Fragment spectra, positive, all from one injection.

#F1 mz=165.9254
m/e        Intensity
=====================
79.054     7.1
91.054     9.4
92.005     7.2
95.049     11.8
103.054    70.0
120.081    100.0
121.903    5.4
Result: No confident formula. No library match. The spectrum may be mixed. Eluted at 25.3 min. Collision energy 53.

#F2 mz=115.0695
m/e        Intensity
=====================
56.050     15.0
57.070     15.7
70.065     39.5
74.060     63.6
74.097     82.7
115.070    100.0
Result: The ion is C4H8N3O+. What was isolated is the M+1 isotope of that ion. Eluted at 21.3 min. Collision energy 53.

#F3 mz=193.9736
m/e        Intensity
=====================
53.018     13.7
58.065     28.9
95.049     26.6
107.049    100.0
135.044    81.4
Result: No confident formula. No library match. Eluted at 20.2 min. Collision energy 53.

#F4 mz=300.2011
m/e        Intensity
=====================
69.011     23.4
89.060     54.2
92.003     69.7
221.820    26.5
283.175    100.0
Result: Neutral losses: NH3 to 283.175. No confident formula. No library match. Eluted at 30.7 min. Collision energy 53.

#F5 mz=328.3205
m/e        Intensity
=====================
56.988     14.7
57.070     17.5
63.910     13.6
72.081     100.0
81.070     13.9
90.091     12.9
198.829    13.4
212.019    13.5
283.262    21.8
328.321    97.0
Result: Likely formula C20H41NO2 ([M+H]+, ion C20H42NO2+). A better scan would help confirm this. Eluted at 19.8 min. Collision energy 53.
Peaks: 57.070 C4H9+ | 72.081 C4H10N+ | 81.070 C6H9+ | 90.091 C4H12NO+ | 328.321 precursor
Chance of each structure for C20H41NO2 [M+H]+: 1-(dimethylamino)ethyl hexadecanoate, CCCCCCCCCCCCCCCC(=O)OC(C)N(C)C: 0.23 | 2-(dimethylamino)ethyl hexadecanoate, CCCCCCCCCCCCCCCC(=O)OCCN(C)C: 0.15 | something else: 0.62

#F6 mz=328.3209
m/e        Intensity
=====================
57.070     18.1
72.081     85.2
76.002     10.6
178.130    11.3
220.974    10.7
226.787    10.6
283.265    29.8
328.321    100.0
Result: Likely formula C20H41NO2 ([M+H]+, ion C20H42NO2+). Class: Fatty Acyls. A better scan would help confirm this. Eluted at 32.4 min. Collision energy 53.
Peaks: 57.070 C4H9+ | 72.081 C4H10N+ | 328.321 precursor
Chance of each structure for C20H41NO2 [M+H]+: 2-(dimethylamino)ethyl hexadecanoate, CCCCCCCCCCCCCCCC(=O)OCCN(C)C: 0.15 | 1-(dimethylamino)ethyl hexadecanoate, CCCCCCCCCCCCCCCC(=O)OC(C)N(C)C: 0.08 | something else: 0.77

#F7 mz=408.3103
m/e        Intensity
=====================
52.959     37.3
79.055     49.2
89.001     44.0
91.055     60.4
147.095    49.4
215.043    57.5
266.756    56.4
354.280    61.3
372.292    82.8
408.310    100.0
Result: Tentative composition C24H42NO4+. Eluted at 29.8 min. Collision energy 53.

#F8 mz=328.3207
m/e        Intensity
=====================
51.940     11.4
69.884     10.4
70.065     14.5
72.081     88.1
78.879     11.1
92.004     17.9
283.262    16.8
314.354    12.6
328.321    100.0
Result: Likely formula C20H41NO2 ([M+H]+, ion C20H42NO2+). A better scan would help confirm this. Eluted at 23.8 min. Collision energy 53.
Peaks: 70.065 C4H8N+ | 72.081 C4H10N+ | 328.321 precursor
Chance of each structure for C20H41NO2 [M+H]+: 1-(dimethylamino)ethyl hexadecanoate, CCCCCCCCCCCCCCCC(=O)OC(C)N(C)C: 0.17 | 2-(dimethylamino)ethyl hexadecanoate, CCCCCCCCCCCCCCCC(=O)OCCN(C)C: 0.13 | something else: 0.70

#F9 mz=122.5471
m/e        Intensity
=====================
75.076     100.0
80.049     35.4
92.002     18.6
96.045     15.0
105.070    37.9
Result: No confident formula. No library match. The spectrum may be mixed. Eluted at 20.4 min. Collision energy 53.

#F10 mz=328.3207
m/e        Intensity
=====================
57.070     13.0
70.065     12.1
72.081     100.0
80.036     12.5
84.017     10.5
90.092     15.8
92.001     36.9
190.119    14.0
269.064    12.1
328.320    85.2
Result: Likely formula C20H41NO2 ([M+H]+, ion C20H42NO2+). Eluted at 24.2 min. Collision energy 53.
Peaks: 57.070 C4H9+ | 70.065 C4H8N+ | 72.081 C4H10N+ | 90.092 C4H12NO+ | 328.320 precursor
Chance of each structure for C20H41NO2 [M+H]+: 1-(dimethylamino)ethyl hexadecanoate, CCCCCCCCCCCCCCCC(=O)OC(C)N(C)C: 0.12 | 2-(dimethylamino)ethyl hexadecanoate, CCCCCCCCCCCCCCCC(=O)OCCN(C)C: 0.07 | something else: 0.81

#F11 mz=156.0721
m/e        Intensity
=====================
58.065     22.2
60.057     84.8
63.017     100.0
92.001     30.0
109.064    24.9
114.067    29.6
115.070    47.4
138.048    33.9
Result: No confident formula. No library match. Eluted at 23.4 min. Collision energy 53.

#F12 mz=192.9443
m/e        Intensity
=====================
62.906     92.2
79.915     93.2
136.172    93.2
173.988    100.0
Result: Likely inorganic or metal-containing ion. Eluted at 28.5 min. Collision energy 53.

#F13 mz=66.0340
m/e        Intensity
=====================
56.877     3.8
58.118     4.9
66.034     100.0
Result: Tentative composition C4H4N+. This ion alone may not settle the call. Eluted at 21.4 min. Collision energy 53.

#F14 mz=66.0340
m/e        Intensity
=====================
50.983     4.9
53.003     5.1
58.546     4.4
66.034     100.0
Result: Tentative composition C4H4N+. This ion alone may not settle the call. Eluted at 32.2 min. Collision energy 53.

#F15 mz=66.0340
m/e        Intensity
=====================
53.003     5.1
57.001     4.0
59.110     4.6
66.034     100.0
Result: Tentative composition C4H4N+. This ion alone may not settle the call. Eluted at 30.2 min. Collision energy 53.

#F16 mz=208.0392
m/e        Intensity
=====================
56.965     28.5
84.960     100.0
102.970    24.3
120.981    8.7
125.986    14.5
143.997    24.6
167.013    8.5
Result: Likely inorganic or metal-containing ion. Eluted at 20.1 min. Collision energy 53.

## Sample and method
MS platform: Thermo Q Exactive Orbitrap
Study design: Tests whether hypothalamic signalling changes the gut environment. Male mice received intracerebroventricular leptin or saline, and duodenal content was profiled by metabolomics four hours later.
Run details: run type: blank
Project: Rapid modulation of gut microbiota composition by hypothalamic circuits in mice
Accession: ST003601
